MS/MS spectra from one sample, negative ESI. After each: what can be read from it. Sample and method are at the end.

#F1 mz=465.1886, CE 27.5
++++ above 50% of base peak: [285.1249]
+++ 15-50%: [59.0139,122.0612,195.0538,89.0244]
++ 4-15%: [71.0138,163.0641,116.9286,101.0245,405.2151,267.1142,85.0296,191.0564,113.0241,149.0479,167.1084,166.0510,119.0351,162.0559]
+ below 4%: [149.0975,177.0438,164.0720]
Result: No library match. Formula candidates: C22H29N2O9- 0.15. Neutral losses: C6H12O6 to 285.1249. By mass alone: 122.0612 C7H8NO-, 101.0245 C4H5O3-, 89.0244 C3H5O3-, 85.0296 C4H5O2-, 71.0138 C3H3O2-, 59.0139 C2H3O2-. Commonly read as 89.0244 (lactate), though other structures fit.

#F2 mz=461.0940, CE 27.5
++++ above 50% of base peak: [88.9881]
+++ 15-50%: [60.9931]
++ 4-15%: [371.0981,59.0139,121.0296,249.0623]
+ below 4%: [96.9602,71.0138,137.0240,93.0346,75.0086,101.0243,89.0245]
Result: Best ion formula, uncertain: C18H21O14-. (p = 0.62).

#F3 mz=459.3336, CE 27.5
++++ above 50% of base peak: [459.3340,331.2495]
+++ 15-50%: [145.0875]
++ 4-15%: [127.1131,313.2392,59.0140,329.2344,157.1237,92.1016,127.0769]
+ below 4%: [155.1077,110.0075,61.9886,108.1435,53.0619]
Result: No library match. Formula candidates: C26H43N4O3- 0.75; C25H47O7- 0.14. The first would be C26H44N4O3 as [M-H]-. By mass alone: 157.1237 C9H17O2-, 145.0875 C7H13O3-, 127.1131 C8H15O-, 59.0140 C2H3O2-.

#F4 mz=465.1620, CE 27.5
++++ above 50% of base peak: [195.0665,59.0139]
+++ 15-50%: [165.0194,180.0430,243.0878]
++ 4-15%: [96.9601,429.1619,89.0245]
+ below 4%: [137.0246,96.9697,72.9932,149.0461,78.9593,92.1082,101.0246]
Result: Main product ions: 195.0665 C10H11O4-, 59.0139 C2H3O2-. Tentatively COc1cc(C(O)C(O)CO)cc(OC)c1OC1OC(CO)C(O)C(O)C1O or a related isomer (C17H26O11, [M+CH3COO]-). (p = 0.57).
Candidates for C17H26O11 [M+CH3COO]-, with the chance of each: 0.57 COc1cc(C(O)C(O)CO)cc(OC)c1OC1OC(CO)C(O)C(O)C1O; 0.43 something else

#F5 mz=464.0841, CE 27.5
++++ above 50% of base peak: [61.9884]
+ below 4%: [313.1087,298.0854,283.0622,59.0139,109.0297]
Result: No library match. Formula candidates: C20H18NO12- 0.61; C21H22NO7S2- 0.20.

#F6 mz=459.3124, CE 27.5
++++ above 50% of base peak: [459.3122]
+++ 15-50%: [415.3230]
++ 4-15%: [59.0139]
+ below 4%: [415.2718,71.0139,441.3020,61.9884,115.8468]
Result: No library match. Formula candidates: C28H43O5- 0.78. The first would be C28H44O5 as [M-H]-. Assuming C28H43O5-: fragment formulas: 441.3020 C28H41O4-, 415.3230 C27H43O3-, 71.0139 C3H3O2-, 59.0139 C2H3O2-. Neutral losses: CO2 to 415.3230.

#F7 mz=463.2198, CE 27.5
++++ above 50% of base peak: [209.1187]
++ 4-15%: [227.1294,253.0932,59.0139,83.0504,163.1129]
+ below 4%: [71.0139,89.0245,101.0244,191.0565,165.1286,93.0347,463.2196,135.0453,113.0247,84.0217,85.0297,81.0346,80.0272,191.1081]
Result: Likely formula C21H36O11 ([M-H]-, ion C21H35O11-). (p = 0.86).

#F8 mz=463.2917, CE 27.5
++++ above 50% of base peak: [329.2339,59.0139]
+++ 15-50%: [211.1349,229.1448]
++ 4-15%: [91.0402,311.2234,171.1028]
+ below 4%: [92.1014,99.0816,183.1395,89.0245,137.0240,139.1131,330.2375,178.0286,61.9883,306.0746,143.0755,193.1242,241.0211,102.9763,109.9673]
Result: Peaks explained: 329.2339 C18H33O5-, 311.2234 C18H31O4-, 229.1448 C12H21O4-, 211.1349 C12H19O3-, 91.0402 C3H7O3-, 59.0139 C2H3O2-. Tentatively the lipid MG 18:1;O3 (C21H40O7, [M+CH3COO]-). (p = 0.53).

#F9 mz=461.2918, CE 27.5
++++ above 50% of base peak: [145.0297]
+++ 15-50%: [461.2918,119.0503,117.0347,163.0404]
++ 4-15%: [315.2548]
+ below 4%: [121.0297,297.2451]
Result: Fragment formulas: 145.0297 C9H5O2-, 119.0503 C8H7O-. Best ion formula, uncertain: C27H41O6-. (p = 0.51).

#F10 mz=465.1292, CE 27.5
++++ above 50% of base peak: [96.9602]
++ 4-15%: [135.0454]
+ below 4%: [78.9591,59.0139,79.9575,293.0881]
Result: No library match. Formula candidates: C15H29O14S- 0.09.

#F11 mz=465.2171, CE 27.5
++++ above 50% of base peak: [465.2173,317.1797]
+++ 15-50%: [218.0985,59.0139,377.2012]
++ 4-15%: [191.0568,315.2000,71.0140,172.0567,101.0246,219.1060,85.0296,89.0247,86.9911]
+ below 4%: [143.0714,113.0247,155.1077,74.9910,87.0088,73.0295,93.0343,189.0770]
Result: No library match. Formula candidates: C22H33N4O5S- 0.14. By mass alone: 101.0246 C4H5O3-, 89.0247 C3H5O3-, 85.0296 C4H5O2-, 71.0140 C3H3O2-, 59.0139 C2H3O2-.

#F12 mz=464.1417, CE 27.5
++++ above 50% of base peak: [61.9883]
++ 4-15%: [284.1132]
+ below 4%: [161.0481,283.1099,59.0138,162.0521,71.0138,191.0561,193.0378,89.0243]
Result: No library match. No formula scored well.

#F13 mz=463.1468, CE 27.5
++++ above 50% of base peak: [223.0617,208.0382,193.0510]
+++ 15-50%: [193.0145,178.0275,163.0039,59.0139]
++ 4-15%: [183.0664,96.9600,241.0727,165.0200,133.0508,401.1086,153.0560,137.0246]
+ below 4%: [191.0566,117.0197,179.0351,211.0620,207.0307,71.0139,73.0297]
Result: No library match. Formula candidates: C20H23N4O9- 0.63; C19H27O13- 0.32. The first would be C20H24N4O9 as [M-H]-. Assuming C20H23N4O9-: main product ions: 223.0617 C11H11O5-, 193.0510 C10H9O4-.

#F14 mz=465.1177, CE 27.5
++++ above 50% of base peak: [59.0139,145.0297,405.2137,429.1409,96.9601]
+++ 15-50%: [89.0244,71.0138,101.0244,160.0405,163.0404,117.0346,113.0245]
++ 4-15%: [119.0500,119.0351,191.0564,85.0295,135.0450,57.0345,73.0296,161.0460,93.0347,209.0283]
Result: Fragment formulas: 429.1409 C19H25O11-, 145.0297 C9H5O2-, 59.0139 C2H3O2-. Best ion formula, uncertain: C19H26ClO11-. (p = 0.57).

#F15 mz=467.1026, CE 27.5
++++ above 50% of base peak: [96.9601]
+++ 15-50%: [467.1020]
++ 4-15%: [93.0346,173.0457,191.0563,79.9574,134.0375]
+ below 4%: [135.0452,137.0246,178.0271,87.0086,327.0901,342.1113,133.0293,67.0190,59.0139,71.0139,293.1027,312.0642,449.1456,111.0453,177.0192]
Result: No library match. Formula candidates: C22H19N4O6S- 0.34. By mass alone: 173.0457 C7H9O5-, 93.0346 C6H5O-.

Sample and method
Species named by the depositors: Crataegus pinnatifida
Acquired on: Q Exactive
Dataset: Reference metabolome of Crataegus pinnatifida, several tissues, redundant spectra removed
